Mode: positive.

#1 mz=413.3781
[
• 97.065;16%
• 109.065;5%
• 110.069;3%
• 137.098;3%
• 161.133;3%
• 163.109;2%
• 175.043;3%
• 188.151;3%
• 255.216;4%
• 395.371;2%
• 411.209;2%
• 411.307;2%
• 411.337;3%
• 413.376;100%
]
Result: Tentative composition C29H49O+. Eluted at 13.7 min.

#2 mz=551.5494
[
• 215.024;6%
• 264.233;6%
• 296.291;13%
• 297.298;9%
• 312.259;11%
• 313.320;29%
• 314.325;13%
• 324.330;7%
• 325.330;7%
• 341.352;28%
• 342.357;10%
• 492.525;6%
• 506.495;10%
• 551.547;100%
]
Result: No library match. No confident formula. Neutral losses: C2H7N to 506.495. Eluted at 13.5 min.

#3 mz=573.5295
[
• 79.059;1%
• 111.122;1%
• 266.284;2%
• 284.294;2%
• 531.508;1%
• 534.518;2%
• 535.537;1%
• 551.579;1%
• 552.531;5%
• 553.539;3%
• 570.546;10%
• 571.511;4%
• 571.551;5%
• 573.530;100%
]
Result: Reads as inorganic or metal-containing ion. Estimated probability 0.80. Eluted at 13.5 min.

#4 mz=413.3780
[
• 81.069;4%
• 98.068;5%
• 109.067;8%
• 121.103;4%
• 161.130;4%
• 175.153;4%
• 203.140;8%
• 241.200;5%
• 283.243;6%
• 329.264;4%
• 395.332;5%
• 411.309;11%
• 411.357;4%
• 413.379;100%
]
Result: Tentative composition C29H49O+. This scan alone may not settle the call. Eluted at 13.7 min.

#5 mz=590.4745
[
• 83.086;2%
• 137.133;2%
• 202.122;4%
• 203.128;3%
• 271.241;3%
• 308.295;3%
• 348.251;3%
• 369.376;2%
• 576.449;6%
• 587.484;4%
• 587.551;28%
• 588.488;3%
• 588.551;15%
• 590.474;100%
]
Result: Tentative composition C34H65NNaO5+. This scan alone may not settle the call. Eluted at 13.7 min.

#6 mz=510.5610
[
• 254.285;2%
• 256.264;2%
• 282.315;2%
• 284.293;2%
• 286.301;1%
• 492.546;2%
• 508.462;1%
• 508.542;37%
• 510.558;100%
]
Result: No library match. Tentative formulas, best first: C34H72NO+ (48% of fragment height). Eluted at 13.4 min.

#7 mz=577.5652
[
• 313.319;7%
• 322.312;6% "C21H40NO+"
• 324.349;5%
• 339.338;41% "C21H43N2O+"
• 340.334;7%
• 341.352;25% "C21H45N2O+"
• 350.346;4% "C23H44NO+"
• 367.369;4% "C23H47N2O+"
• 531.517;7% "C36H67O2+ (CH6N2 lost)"
• 574.532;43%
• 575.374;7%
• 575.414;5%
• 575.535;14%
• 577.567;100% "precursor"
]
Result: Tentative composition C37H73N2O2+. This scan alone may not settle the call. Estimated probability 0.73. Eluted at 13.6 min.
Ranked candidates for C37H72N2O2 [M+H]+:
CCCCCCC=CCCCCCCCC(=O)NCCCCCNC(=O)CCCCCCCCCCCCCCC (in silico) (0.13)
none of these (0.87)

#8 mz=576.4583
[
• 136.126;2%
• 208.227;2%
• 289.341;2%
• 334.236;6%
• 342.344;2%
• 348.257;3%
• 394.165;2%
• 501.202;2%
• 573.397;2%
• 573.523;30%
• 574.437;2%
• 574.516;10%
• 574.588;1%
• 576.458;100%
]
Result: Tentative composition C33H63NNaO5+. This ion alone may not settle the call. Eluted at 13.4 min.

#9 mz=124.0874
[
• 83.059;3% "C4H7N2+ (C2H3N lost)"
• 121.968;2%
• 124.088;100% "precursor"
]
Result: The ion is C6H10N3+. This scan alone may not settle the call. Estimated probability 0.98. Eluted at 13.8 min.

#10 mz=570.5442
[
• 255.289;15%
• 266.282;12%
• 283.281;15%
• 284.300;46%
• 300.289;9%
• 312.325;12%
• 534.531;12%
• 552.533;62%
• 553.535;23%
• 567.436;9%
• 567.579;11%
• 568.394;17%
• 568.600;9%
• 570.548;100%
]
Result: Tentatively the lipid Cer 35:0;O3 (C35H71NO4, [M+H]+). Eluted at 13.5 min.

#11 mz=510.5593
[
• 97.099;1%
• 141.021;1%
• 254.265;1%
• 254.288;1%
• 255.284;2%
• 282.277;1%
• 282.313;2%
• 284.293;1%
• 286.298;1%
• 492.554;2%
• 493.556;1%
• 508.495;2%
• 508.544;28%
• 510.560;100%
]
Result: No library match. Tentative formulas, best first: C34H72NO+ (46% of fragment height). Eluted at 13.5 min.

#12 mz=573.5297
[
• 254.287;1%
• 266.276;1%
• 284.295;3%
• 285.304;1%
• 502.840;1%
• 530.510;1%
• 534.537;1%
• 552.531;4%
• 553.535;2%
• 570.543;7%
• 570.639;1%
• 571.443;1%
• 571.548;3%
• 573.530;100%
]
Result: Reads as inorganic or metal-containing ion. Estimated probability 0.80. Eluted at 13.5 min.

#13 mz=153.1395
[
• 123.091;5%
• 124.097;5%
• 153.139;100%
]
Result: Tentative composition C9H17N2+. This scan alone may not settle the call. Eluted at 14.0 min.

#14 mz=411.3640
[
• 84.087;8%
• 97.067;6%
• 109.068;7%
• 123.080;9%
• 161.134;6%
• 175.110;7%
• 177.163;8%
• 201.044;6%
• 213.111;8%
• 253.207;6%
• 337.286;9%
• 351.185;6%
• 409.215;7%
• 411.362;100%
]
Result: Tentative composition C29H47O+. This scan alone may not settle the call. Eluted at 13.4 min.

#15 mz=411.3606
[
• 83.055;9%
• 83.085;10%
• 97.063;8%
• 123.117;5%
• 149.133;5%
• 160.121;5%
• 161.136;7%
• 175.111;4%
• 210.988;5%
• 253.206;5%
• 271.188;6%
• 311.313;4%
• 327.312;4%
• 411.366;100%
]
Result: Tentative composition C29H47O+. This scan alone may not settle the call. Eluted at 13.4 min.

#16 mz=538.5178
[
• 252.272;14% "C17H34N+"
• 254.287;6% "C17H36N+"
• 264.271;77% "C18H34N+"
• 265.270;13%
• 282.279;17% "C18H36NO+"
• 282.316;5% "C19H40N+"
• 284.327;12%
• 502.500;8% "C34H64NO+ (2 H2O lost)"
• 520.512;22% "C34H66NO2+ (H2O lost)"
• 521.517;7%
• 522.519;8%
• 535.561;5%
• 536.515;6%
• 536.612;100%
]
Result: The ion is C34H68NO3+. Estimated probability 0.98. Eluted at 13.9 min.

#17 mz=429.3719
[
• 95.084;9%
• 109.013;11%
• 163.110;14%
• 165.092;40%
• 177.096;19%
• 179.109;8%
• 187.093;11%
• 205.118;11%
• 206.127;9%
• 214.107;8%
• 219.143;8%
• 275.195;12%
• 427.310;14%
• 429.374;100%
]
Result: Tentative composition C29H49O2+. Eluted at 13.6 min.

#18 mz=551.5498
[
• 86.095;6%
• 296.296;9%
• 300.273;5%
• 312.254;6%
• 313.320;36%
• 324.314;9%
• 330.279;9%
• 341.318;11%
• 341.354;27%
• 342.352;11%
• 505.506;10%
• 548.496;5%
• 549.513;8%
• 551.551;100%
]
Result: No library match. Tentative formulas, best first: C35H71N2O2+ (63% of fragment height). Neutral losses: C2H6O to 505.506. Small ions: 86.095 C5H12N+. Often a marker: 86.095 (leucine or isoleucine immonium); isomers are possible. Eluted at 13.5 min.

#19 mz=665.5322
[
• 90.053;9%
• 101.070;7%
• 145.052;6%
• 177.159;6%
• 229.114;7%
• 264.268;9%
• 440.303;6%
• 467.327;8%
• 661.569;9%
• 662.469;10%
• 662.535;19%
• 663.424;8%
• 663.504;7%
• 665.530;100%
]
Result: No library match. No confident formula. Small ions: 101.070 C4H9N2O+. Eluted at 13.8 min.

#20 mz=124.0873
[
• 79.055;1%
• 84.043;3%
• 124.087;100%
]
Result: The ion is C6H10N3+. This scan alone may not settle the call. Eluted at 13.6 min.

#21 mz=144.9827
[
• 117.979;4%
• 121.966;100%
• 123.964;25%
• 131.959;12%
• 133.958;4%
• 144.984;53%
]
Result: Reads as inorganic or metal-containing ion. Estimated probability 0.80. Eluted at 13.9 min.

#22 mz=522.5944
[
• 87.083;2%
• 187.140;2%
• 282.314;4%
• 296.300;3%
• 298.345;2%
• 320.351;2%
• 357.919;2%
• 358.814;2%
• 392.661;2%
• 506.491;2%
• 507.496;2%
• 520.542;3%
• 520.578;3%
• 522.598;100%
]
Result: Tentative composition C36H76N+. This scan alone may not settle the call. Eluted at 13.5 min.

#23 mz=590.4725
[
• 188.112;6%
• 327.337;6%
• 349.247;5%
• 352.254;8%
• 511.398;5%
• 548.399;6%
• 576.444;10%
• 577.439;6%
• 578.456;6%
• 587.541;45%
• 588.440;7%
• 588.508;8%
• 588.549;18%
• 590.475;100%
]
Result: Tentative composition C34H65NNaO5+. This scan alone may not settle the call. Eluted at 13.7 min.

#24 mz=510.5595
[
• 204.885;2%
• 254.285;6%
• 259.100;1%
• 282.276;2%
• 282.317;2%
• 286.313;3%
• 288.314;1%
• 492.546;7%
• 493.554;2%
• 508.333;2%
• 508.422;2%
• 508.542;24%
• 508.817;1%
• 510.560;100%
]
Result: The ion is C34H72NO+. This scan alone may not settle the call. Eluted at 13.5 min.

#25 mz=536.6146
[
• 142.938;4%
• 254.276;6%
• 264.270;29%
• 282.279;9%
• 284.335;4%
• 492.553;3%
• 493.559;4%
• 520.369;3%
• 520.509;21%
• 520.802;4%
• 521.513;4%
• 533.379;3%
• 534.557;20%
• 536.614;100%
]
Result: Tentative composition C37H78N+. Eluted at 13.9 min.

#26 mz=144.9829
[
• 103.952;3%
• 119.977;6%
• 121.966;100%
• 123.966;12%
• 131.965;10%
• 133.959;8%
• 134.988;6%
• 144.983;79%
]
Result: Tentative composition C5H2N2NaS+. This scan alone may not settle the call. Much of the strong signal is not assigned to this ion. Eluted at 13.9 min.

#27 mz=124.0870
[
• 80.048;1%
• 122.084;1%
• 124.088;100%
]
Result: The ion is C6H10N3+. This scan alone may not settle the call. Eluted at 13.5 min.

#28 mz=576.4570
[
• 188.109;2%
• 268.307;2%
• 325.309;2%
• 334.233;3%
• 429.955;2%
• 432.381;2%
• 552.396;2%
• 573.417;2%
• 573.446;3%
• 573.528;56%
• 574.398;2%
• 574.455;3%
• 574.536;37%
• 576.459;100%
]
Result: Tentative composition C33H63NNaO5+. This ion alone may not settle the call. Eluted at 13.4 min.

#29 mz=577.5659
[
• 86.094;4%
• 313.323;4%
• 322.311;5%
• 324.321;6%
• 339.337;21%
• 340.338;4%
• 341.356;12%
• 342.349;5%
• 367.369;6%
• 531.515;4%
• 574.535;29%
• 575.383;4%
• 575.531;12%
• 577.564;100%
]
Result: Tentative composition C37H73N2O2+. This scan alone may not settle the call. Eluted at 13.6 min.

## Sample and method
Species: Mus musculus
Instrument: maXis
Run details: method: reverse phase C18, ESI positive, maXis Impact HD; antibiotics: none; extract: ethanol-water (9:1); time: 11 months; genotype: Cd8a knockout; strain: C57Bl/6; material: feces; health: CD8KO; treatment: normal chow diet
Data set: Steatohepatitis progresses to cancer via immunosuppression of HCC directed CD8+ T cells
